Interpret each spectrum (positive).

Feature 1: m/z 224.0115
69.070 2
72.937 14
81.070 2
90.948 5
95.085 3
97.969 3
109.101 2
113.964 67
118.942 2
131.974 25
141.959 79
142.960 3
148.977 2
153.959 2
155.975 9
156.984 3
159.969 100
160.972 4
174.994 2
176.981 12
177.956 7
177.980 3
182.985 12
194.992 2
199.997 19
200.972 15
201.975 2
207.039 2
Reads as inorganic or metal-containing ion. (p = 0.80). Retention 2.1 min.

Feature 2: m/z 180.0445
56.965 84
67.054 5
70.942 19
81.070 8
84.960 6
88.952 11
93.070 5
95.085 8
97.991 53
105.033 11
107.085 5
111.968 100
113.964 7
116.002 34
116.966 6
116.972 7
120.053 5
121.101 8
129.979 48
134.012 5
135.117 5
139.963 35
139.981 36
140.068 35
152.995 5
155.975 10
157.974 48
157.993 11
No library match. Formula: undetermined. Retention 2.2 min.

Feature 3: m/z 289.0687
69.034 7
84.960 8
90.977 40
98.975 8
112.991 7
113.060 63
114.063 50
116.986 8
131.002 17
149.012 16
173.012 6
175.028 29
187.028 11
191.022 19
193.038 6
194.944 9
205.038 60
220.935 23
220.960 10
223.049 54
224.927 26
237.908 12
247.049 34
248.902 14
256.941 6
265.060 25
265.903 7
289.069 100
Composition C10H18KO7+; not identified further. Another ion of the same compound would help confirm this. Some main peaks are unassigned, so the spectrum may be mixed. Retention 2.2 min.

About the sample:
Instrument: Q Exactive
Study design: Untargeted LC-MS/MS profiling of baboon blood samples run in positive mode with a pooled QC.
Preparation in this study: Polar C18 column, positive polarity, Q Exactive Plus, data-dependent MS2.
Sample metadata: run type: pooled QC; method: Polar C18, positive polarity, Q Exactive Plus, ddMS2
Project: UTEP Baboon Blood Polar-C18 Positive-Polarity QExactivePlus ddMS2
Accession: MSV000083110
